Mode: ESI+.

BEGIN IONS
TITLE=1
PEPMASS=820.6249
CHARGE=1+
81.0707 2 C6H9+
87.0452 2 C4H7O2+
95.0868 6
102.0686 3
109.1024 2 C8H13+
134.9836 6 C3H4O4P+
146.0957 5 C10H12N+
247.0996 2 C17H13NO+•
262.2574 8
265.1117 6 C17H15NO2+•
283.1215 7 C17H17NO3+•
482.3143 2
709.6201 2
820.6274 100 C48H87NO7P+ precursor
END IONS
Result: Ion formula probably C48H87NO7P+. A better scan would help confirm this. Retention 6.5 min.

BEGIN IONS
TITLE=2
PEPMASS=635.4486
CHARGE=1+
95.0863 1 C7H11+
109.1024 1 C8H13+
111.0297 1 C2H7O5+
115.9289 1
262.2574 4
279.1906 1
335.9387 1
411.2044 1
523.3237 12 C27H48NaO8+
524.3384 4
635.4492 100 C35H64NaO8+ precursor
END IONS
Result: Likely formula C35H64O8 ([M+Na]+, ion C35H64NaO8+). A better scan would help confirm this. Retention 6.5 min.

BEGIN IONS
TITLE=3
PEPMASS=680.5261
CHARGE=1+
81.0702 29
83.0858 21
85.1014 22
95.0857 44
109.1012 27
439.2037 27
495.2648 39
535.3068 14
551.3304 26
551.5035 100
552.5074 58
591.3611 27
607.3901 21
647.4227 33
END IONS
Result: Tentatively CCCCCCCCCCCCCCCC(=O)OCC(COP(=O)(O)OC)OC(=O)CCCCCCCCCCCCCCC or a related isomer (C36H71O8P, [M+NH4]+). Retention 6.4 min.

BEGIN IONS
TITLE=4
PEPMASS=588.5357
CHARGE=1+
81.0701 6 C6H9+
95.0855 5 C7H11+
98.0605 3
109.1013 5 C8H13+
121.1012 3
306.2785 36
307.2832 8
308.2941 100
309.2991 19
324.2895 6
325.2928 3
326.3050 21 C20H40NO2+
327.3084 5
588.5383 23 C36H71NNaO3+ precursor
END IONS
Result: Probably Cer 36:1;O2, C36H71NO3, as [M+Na]+. This ion alone may not settle the call. Retention 6.4 min.

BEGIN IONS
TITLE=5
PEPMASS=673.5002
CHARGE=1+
81.0709 5 C6H9+
83.0863 2 C6H11+
95.0856 6 C7H11+
109.1024 5 C8H13+
322.3102 8
323.3159 2
335.2192 35 C18H32NaO4+
336.2217 8
339.2958 2
391.2444 9 C21H36NaO5+
392.2542 2
575.5164 2
585.5383 2
673.5012 100 C39H70NaO7+ precursor
END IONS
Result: Ion formula probably C39H70NaO7+. Retention 6.4 min.

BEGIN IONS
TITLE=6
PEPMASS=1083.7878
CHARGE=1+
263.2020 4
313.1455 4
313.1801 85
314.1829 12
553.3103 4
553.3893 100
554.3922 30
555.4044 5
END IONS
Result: Composition C60H116NaO10S2+; not identified further. This ion alone may not settle the call. Some main peaks are unassigned, so the spectrum may be mixed. Retention 6.6 min.

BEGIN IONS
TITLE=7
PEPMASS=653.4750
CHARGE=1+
81.0701 4 C6H9+
93.0700 2 C7H9+
95.0855 3 C7H11+
109.1013 2 C8H13+
149.1328 3 C11H17+
195.1411 4
239.0557 2 C11H11O6+
277.2158 2
317.2087 35 C18H30NaO3+
318.2123 8
337.2737 3
373.2355 12
374.2400 2
653.4758 100 C39H66NaO6+ precursor
END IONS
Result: Likely formula C39H66O6 ([M+Na]+, ion C39H66NaO6+). Retention 6.4 min.

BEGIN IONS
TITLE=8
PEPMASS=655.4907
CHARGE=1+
81.0702 4 C6H9+
95.0856 3 C7H11+
109.1023 2 C8H13+
121.1025 1
267.0905 1
301.2128 4 C18H30NaO2+
319.2241 10 C18H32NaO3+
320.2331 2
337.2740 4 C21H37O3+
375.2514 8
376.2602 2
499.2404 3
588.5356 3
655.4907 100 C39H68NaO6+ precursor
END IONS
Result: Ion formula probably C39H68NaO6+. Retention 6.4 min.

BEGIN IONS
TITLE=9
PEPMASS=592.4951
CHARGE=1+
79.0546 35 C6H7+
81.0701 100 C6H9+
93.0699 59 C7H9+
95.0856 82 C7H11+
97.1013 31 C7H13+
107.0869 42
109.1013 68 C8H13+
121.1014 42 C9H13+
125.0977 29
133.1031 39
147.1188 28
277.2161 86 C18H29O2+
295.2270 42 C18H31O3+
310.3098 68 C20H40NO+
END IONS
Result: Ion formula probably C36H66NO5+. Retention 6.5 min.

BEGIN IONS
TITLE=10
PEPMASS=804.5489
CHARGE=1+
81.0709 17 C6H9+
86.0965 43 C5H12N+
89.0602 5
93.0707 4 C7H9+
95.0866 16 C7H11+
109.1026 9
117.0921 4
124.0813 5
146.9819 100 C2H5NaO4P+
599.5158 4
621.4860 44
622.4906 15
745.4775 19 C41H71NaO8P+ loss of C3H9N
746.4816 13 C41H72NaO8P+•
END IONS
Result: Tentatively the lipid PC 36:4 (C44H80NO8P, [M+Na]+). Retention 6.6 min.

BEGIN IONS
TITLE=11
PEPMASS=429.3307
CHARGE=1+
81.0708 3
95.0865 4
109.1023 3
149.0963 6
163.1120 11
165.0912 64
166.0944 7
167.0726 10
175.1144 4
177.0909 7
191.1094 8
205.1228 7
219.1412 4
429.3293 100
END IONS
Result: By mass alone: 109.1023 C8H13+, 95.0865 C7H11+, 81.0708 C6H9+. Formula candidates: C23H45N2O5+ (68% of fragment height). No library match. Retention 6.7 min.

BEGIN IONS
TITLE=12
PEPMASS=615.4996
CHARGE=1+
81.0700 42 C6H9+
83.0862 9 C6H11+
93.0708 23 C7H9+
95.0864 23 C7H11+
97.1021 10 C7H13+
107.0866 21 C8H11+
109.1023 20 C8H13+
119.0868 20
121.1027 22
131.0866 10 C10H11+
133.1029 19
135.1186 20
335.2225 18 C20H31O4+
615.4965 100 C39H67O5+ precursor
END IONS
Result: Likely formula C39H66O5 ([M+H]+, ion C39H67O5+). Likely class: Glycerolipids. Retention 6.4 min.

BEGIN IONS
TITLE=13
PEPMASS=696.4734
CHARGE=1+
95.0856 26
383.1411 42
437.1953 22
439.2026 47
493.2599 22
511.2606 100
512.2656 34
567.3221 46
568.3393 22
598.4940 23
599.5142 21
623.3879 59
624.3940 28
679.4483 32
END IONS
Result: Precursor loses NH3 to 679.4483, H3PO4 to 598.4940. By mass alone: 95.0856 C7H11+. Formula: undetermined. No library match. Retention 6.5 min.

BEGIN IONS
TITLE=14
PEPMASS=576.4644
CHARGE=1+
77.0058 5 C2H5OS+
81.0701 4 C6H9+
83.0857 6 C6H11+
85.1013 15 C6H13+
95.0854 4 C7H11+
97.1012 12 C7H13+
105.0005 100 C3H5O2S+
111.1168 9 C8H15+
123.0110 8 C3H7O3S+
273.1878 5 C15H29O2S+
291.1981 5 C15H31O3S+
345.2096 11
447.3470 5
531.4078 8 C30H59O5S+ loss of C2H7N
END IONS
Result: Likely formula C32H62O5S ([M+NH4]+, ion C32H66NO5S+). Likely class: Carboxylic acids and derivatives. Retention 6.6 min.
Candidates for C32H62O5S [M+NH4]+, with the chance of each: CCCCCCCCCCCCCCOC(=O)CCS(=O)CCC(=O)OCCCCCCCCCCCC (in silico): 0.19; not listed: 0.81

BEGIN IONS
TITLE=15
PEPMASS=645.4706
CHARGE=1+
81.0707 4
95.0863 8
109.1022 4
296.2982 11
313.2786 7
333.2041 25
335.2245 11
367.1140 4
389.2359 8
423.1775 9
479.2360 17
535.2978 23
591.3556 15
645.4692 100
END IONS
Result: Ion formula probably C37H66NaO7+. A better scan would help confirm this. Retention 6.4 min.

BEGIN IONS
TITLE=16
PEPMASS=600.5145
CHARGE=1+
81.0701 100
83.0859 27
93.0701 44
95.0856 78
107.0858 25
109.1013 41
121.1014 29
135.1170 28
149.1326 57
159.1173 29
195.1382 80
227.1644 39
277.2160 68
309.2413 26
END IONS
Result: By mass alone: 159.1173 C12H15+, 149.1326 C11H17+, 135.1170 C10H15+, 121.1014 C9H13+, 109.1013 C8H13+, 107.0858 C8H11+, 95.0856 C7H11+, 93.0701 C7H9+, 83.0859 C6H11+, 81.0701 C6H9+. Formula: undetermined. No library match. Retention 6.5 min.

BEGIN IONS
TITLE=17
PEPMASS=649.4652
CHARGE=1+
139.0759 3 C8H11O2+
167.0704 5 C9H11O3+
185.0835 3
190.1231 3
195.0655 6 C10H11O4+
213.0759 23 C10H13O5+
286.1426 4 C14H22O6+•
365.1940 4 C18H30NaO6+
425.2151 3 C20H34NaO8+
477.3179 5 C26H46NaO6+
537.3402 11 C28H50NaO8+
538.3428 5
589.4431 7 C34H62NaO6+ loss of C2H4O2
649.4651 100 C36H66NaO8+ precursor
END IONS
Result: Likely formula C36H66O8 ([M+Na]+, ion C36H66NaO8+). Likely class: Carboxylic acids and derivatives. A better scan would help confirm this. Retention 6.6 min.

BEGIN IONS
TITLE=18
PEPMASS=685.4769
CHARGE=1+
81.0701 38 C6H9+
83.0859 16 C6H11+
85.1013 21 C6H13+
95.0855 44 C7H11+
109.1011 27 C8H13+
123.1171 12 C9H15+
134.9818 100 CH5NaO4P+
282.2791 24
551.5048 20
573.4862 57 C35H66NaO4+
574.4901 30
575.5034 84 C35H68NaO4+
666.6424 14
685.4764 16 C36H71NaO8P+ precursor
END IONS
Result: Likely formula C36H71O8P ([M+Na]+, ion C36H71NaO8P+). Retention 6.6 min.
Candidates for C36H71O8P [M+Na]+, with the chance of each: CCCCCCCCCCCCCCCC(=O)OCC(COP(=O)(O)OC)OC(=O)CCCCCCCCCCCCCCC: 0.30; CCCCCCCCCCCCCCCCC(=O)OC(COC(=O)CCCCCCCCCCCCCC)COP(=O)(O)OC: 0.05; CCCCCCCCCCCCCCCCCCCC(=O)OC(COC(=O)CCCCCCCCCCC)COP(=O)(O)OC: 0.04; CCCCCCCCCCCCCCCCCC(=O)OC(COC(=O)CCCCCCCCCCCCC)COP(=O)(O)OC: 0.04; CCCCCCCCCCCCCCCCCCC(=O)OC(COC(=O)CCCCCCCCCCCC)COP(=O)(O)OC: 0.03; not listed: 0.54

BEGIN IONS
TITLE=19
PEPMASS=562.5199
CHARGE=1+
81.0702 12 C6H9+
94.0652 25 C6H8N+
95.0866 11 C7H11+
262.2527 37 C18H32N+
263.2564 14
264.2686 10 C18H34N+
266.2840 17 C18H36N+
280.2635 10 C18H34NO+
282.2787 30 C18H36NO+
284.2990 11
306.2786 100 C20H36NO+
307.2820 22
324.2899 15 C20H38NO2+
562.5175 39 C36H68NO3+ precursor
END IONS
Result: Probably Cer 36:3;O2, C36H67NO3, as [M+H]+. Retention 6.4 min.

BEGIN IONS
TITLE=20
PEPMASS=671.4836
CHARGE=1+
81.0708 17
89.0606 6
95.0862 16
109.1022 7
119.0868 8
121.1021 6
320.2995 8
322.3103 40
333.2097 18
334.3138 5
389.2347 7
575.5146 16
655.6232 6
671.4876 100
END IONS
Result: Ion formula probably C39H68NaO7+. A better scan would help confirm this. Retention 6.4 min.

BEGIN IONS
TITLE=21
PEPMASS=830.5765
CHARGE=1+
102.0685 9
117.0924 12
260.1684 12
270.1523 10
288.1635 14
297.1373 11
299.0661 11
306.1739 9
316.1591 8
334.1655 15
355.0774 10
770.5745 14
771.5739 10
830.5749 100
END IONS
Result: Formula: undetermined. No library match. Retention 6.5 min.

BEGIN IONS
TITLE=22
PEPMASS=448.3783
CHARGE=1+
81.0700 6 C6H9+
83.0858 5 C6H11+
93.0699 4 C7H9+
94.0654 4 C6H8N+
95.0857 6 C7H11+
166.1232 6 C10H16NO+
262.2531 13 C18H32N+
290.2473 6 C19H32NO+
386.3423 21 C26H44NO+ loss of C2H6O2
387.3448 6
416.3540 9 C27H46NO2+ loss of CH4O
418.3680 36 C27H48NO2+ loss of CH2O
419.3710 13
448.3787 100 C28H50NO3+ precursor
END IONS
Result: Ion formula probably C28H50NO3+. Retention 6.6 min.

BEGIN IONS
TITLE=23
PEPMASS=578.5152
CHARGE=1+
81.0701 46 C6H9+
83.0857 24 C6H11+
95.0856 54 C7H11+
109.1015 30 C8H13+
121.1028 15
123.1171 19 C9H15+
262.2528 52 C18H32N+
280.2631 53 C18H34NO+
282.2835 16
298.2729 38 C18H36NO2+
316.2837 21 C18H38NO3+
560.5037 100 C36H66NO3+ loss of H2O
561.5076 35
578.5176 39 C36H68NO4+ precursor
END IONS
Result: Likely formula C36H67NO4 ([M+H]+, ion C36H68NO4+). Retention 6.5 min.

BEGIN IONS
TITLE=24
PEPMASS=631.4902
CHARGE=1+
81.0710 1 C6H9+
95.0859 1 C7H11+
101.0710 9
102.1284 1
109.1019 1 C8H13+
209.1184 2 C12H17O3+
235.1311 4 C12H20NaO3+
241.0732 1
249.1504 3 C15H21O3+
250.1507 1
331.2291 2 C21H31O3+
349.2352 15 C19H34NaO4+
350.2444 3
631.4893 100 C37H68NaO6+ precursor
END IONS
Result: Likely formula C37H68O6 ([M+Na]+, ion C37H68NaO6+). Retention 6.6 min.

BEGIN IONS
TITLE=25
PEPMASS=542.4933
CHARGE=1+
79.0545 3
81.0701 5 C6H9+
91.0543 3
93.0699 4
94.0652 11 C6H8N+
95.0856 5 C7H11+
119.0856 4
121.1013 3
133.1011 3
250.2528 7 C17H32N+
262.2527 100 C18H32N+
263.2562 23
280.2631 13 C18H34NO+
542.4937 4 C36H64NO2+ precursor
END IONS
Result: Tentatively the lipid Cer 36:4;O2 (C36H65NO3, [M+H-H2O]+). Retention 6.7 min.

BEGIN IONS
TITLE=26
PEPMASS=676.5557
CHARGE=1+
81.0710 36 C6H9+
93.0710 21 C7H9+
95.0864 29 C7H11+
109.1023 11 C8H13+
135.1182 19
151.1133 11
179.1433 56 C12H19O+
277.2160 58 C18H29O2+
337.2740 62 C21H37O3+
338.2821 11
351.2592 22
549.4938 20 C38H63NO+•
613.4841 100 C39H65O5+ loss of C2H9NO
614.4895 66 C39H66O5+•
END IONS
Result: Ion formula probably C41H74NO6+. Retention 6.4 min.

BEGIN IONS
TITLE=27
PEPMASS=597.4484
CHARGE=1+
79.0546 6 C6H7+
81.0701 30 C6H9+
93.0701 10 C7H9+
95.0857 22 C7H11+
105.0711 5 C8H9+
107.0855 6 C8H11+
109.1013 12 C8H13+
119.0870 5
121.1027 6
123.1182 5
133.1029 6
317.2088 45 C18H30NaO3+
318.2128 8
597.4489 100 C36H62NaO5+ precursor
END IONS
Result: Ion formula probably C36H62NaO5+. Retention 6.5 min.
Candidates for C36H62O5 [M+Na]+, with the chance of each: CCCCCC=CCC=CCCCCCCCC(=O)OOOC(=O)CCCCCCCC=CCC=CCCCCC: 0.27; not listed: 0.73

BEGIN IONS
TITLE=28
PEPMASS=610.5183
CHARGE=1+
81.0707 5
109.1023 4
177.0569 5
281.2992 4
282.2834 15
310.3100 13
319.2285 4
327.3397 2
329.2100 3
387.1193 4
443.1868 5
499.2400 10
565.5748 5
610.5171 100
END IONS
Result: Ion formula probably C38H69NNaO3+. This ion alone may not settle the call. Retention 6.4 min.

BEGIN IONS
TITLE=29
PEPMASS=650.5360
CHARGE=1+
79.0545 34 C6H7+
81.0701 100 C6H9+
93.0700 64 C7H9+
95.0857 97 C7H11+
107.0855 54 C8H11+
109.1012 65 C8H13+
121.1012 40 C9H13+
135.1171 34 C10H15+
149.1346 47
243.2149 37
261.2212 32 C18H29O+
335.2583 58 C21H35O3+
337.2737 100 C21H37O3+
615.4990 39 C39H67O5+ loss of H2O + NH3
END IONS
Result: Ion formula probably C39H72NO6+. Retention 6.4 min.

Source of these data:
Organism or sample type: Zea mays with Bacillus subtilis
MS platform: Q-Exactive
Preparation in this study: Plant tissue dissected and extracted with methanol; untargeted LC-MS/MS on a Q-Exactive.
Run details: treatment: Bacillus subtilis inoculation; material: corn plant tissue; extract: methanol
Project: Corn-Bacillus Interaction V
Accession: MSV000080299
